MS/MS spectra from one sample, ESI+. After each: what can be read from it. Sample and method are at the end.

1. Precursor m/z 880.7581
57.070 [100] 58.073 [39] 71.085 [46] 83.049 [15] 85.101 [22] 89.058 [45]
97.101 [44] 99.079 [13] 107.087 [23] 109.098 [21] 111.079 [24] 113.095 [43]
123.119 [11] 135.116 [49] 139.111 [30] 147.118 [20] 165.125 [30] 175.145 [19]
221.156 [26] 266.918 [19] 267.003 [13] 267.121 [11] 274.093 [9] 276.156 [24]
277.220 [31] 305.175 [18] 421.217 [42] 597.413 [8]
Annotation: Low-mass fragments fit 147.118 C11H15+, 135.116 C10H15+, 97.101 C7H13+, 85.101 C6H13+, 83.049 C5H7O+, 71.085 C5H11+, 57.070 C4H9+. No confident formula. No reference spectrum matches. It comes off at 12.1 min.

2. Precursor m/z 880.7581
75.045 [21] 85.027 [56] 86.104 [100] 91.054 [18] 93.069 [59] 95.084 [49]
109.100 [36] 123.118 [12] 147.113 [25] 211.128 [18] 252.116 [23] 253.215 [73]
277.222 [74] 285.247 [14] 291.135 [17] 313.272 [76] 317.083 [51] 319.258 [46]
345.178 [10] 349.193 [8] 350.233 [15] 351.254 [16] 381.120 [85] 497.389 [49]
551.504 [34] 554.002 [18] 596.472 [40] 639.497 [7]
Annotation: Low-mass fragments fit 91.054 C7H7+, 75.045 C3H7O2+. Possible markers: 91.054 (benzyl or tropylium). No confident formula. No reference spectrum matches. It comes off at 12.2 min.

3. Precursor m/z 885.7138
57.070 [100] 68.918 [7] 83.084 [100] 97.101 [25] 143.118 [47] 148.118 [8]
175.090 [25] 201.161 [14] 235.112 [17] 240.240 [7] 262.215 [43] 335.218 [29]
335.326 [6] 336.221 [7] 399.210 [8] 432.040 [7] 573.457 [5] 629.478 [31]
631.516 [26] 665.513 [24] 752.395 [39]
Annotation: Low-mass fragments fit 143.118 C7H15N2O+, 97.101 C7H13+, 57.070 C4H9+. No confident formula. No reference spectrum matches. It comes off at 12.2 min.

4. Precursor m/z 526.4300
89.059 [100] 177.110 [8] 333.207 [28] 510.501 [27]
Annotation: Best ion formula, uncertain: C27H60NO8+. This scan alone may not settle the call. Confidence 0.56. It comes off at 12.2 min.
Candidates for C27H56O8 [M+NH4]+, with the chance of each: CCCCCCCCCCCCCOCCOCCOCCOCCOCCOCCOCCO: 0.11; CCCCCCCCCCCC(C)OCCOCCOCCOCCOCCOCCOCCO (in silico): 0.04; not listed: 0.85

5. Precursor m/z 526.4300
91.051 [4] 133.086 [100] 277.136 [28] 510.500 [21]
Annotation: Best ion formula, uncertain: C27H60NO8+. This scan alone may not settle the call. Confidence 0.59. It comes off at 12.2 min.
Candidates for C27H56O8 [M+NH4]+, with the chance of each: CCCCCCCCCCCCCOCCOCCOCCOCCOCCOCCOCCO: 0.11; CCCCCCCCCCCC(C)OCCOCCOCCOCCOCCOCCOCCO (in silico): 0.04; not listed: 0.85

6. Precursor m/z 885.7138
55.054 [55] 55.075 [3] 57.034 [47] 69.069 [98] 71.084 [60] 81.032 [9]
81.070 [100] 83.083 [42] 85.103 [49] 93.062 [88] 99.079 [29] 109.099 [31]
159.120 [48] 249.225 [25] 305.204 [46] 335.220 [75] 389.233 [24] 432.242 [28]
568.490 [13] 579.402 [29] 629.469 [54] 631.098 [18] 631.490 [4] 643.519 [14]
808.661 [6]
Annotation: Low-mass fragments fit 81.070 C6H9+, 69.069 C5H9+, 57.034 C3H5O+, 55.054 C4H7+. No confident formula. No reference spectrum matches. It comes off at 12.2 min.

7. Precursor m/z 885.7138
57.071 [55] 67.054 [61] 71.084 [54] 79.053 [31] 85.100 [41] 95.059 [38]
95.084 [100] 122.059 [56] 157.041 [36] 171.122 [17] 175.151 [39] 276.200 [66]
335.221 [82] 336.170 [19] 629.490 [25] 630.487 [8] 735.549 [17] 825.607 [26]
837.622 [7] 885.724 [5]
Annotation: Low-mass fragments fit 95.059 C5H7N2+, 85.100 C6H13+, 79.053 C6H7+, 67.054 C5H7+. No confident formula. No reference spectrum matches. It comes off at 12.2 min.

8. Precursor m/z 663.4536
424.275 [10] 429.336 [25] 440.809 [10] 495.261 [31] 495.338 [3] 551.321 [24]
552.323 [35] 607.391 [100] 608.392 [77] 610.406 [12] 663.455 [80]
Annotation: Ion formula C42H64O4P+; adduct and structure open. This scan alone may not settle the call. It comes off at 12.3 min.

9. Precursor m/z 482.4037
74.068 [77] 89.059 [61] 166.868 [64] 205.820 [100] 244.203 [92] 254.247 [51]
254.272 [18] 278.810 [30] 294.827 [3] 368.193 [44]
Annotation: Best ion formula, uncertain: C25H56NO7+. This scan alone may not settle the call. Some main peaks are unassigned, so the spectrum may be mixed. It comes off at 12.3 min.

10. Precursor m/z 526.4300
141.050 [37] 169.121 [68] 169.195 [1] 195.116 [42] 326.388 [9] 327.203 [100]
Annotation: Best ion formula, uncertain: C27H60NO8+. This scan alone may not settle the call. It comes off at 12.3 min.

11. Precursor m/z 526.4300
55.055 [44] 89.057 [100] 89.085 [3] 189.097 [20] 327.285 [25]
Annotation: Ion formula C27H60NO8+; adduct and structure open. This scan alone may not settle the call. Some main peaks are unassigned, so the spectrum may be mixed. It comes off at 12.3 min.

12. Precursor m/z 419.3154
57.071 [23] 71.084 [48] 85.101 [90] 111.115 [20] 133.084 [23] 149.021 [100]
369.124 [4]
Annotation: Ion formula C26H43O4+; adduct and structure open. This scan alone may not settle the call. It comes off at 12.4 min.

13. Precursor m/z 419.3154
57.070 [43] [C4H9+] 80.951 [100] 85.100 [88] [C6H13+] 149.020 [4]
Annotation: Likely formula C26H42O4 ([M+H]+, ion C26H43O4+). Confidence 0.73. It comes off at 12.4 min.
Candidates for C26H42O4 [M+H]+, with the chance of each: Maxacalcitol, C=C1C(=CC=C2CCCC3(C)C2CCC3C(C)OCCC(C)(C)O)CC(O)CC1O: 0.26; Diisononyl phthalate, CC(C)CCCCCCOC(=O)c1ccccc1C(=O)OCCCCCCC(C)C: 0.19; Bis(3,5,5-trimethylhexyl) phthalate, CC(CCOC(=O)c1ccccc1C(=O)OCCC(C)CC(C)(C)C)CC(C)(C)C: 0.12; CCC(C)CCCCCOC(=O)c1ccccc1C(=O)OCC(C)CCC(C)CC: 0.05; bis(4,5-dimethylheptyl) benzene-1,2-dicarboxylate, CCC(C)C(C)CCCOC(=O)c1ccccc1C(=O)OCCCC(C)C(C)CC: 0.05; not listed: 0.33

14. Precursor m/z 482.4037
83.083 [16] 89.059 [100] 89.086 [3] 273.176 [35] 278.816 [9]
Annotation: Best ion formula, uncertain: C25H56NO7+. This scan alone may not settle the call. It comes off at 12.4 min.

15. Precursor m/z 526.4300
87.046 [24] 89.060 [100] 90.062 [51] 133.086 [78] 133.119 [2] 171.115 [37]
196.125 [37] [C15H16+•] 239.151 [6] 297.105 [5]
Annotation: Best ion formula, uncertain: C27H60NO8+. This scan alone may not settle the call. Confidence 0.63. It comes off at 12.4 min.
Candidates for C27H56O8 [M+NH4]+, with the chance of each: CCCCCCCCCCCCCOCCOCCOCCOCCOCCOCCOCCO: 0.10; CCCCCCCCCCCC(C)OCCOCCOCCOCCOCCOCCOCCO (in silico): 0.06; not listed: 0.84

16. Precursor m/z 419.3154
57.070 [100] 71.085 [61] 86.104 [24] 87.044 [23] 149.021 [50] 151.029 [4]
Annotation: Low-mass fragments fit 87.044 C4H7O2+, 71.085 C5H11+, 57.070 C4H9+. No confident formula. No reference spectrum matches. It comes off at 12.5 min.

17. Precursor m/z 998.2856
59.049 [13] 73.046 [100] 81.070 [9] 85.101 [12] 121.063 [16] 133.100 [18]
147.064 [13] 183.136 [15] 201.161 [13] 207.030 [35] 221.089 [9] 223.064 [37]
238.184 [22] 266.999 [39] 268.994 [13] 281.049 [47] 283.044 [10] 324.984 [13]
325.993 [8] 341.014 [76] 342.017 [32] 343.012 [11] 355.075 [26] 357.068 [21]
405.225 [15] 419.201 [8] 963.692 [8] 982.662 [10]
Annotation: Likely siloxane background ion. Confidence 0.95. It comes off at 12.6 min.

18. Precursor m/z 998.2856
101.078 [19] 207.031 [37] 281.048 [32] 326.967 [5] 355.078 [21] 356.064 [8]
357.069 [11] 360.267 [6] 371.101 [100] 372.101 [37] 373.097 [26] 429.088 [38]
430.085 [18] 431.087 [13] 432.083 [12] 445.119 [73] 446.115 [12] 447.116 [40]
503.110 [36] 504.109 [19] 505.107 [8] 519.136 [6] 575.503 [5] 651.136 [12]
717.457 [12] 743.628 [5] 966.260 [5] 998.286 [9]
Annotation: Likely siloxane background ion. This scan alone may not settle the call. Confidence 0.93. It comes off at 12.6 min.

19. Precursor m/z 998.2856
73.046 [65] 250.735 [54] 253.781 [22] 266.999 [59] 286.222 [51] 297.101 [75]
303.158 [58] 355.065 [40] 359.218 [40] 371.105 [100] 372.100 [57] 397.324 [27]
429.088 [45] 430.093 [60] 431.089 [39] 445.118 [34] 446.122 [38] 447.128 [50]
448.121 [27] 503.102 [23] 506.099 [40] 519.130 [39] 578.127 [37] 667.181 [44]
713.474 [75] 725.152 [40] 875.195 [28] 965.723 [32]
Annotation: Likely siloxane background ion. This scan alone may not settle the call. Confidence 0.93. It comes off at 12.6 min.

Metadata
Sample origin: Tunicata
Mass spectrometer: 6545 Q-TOF LC/MS
Preparation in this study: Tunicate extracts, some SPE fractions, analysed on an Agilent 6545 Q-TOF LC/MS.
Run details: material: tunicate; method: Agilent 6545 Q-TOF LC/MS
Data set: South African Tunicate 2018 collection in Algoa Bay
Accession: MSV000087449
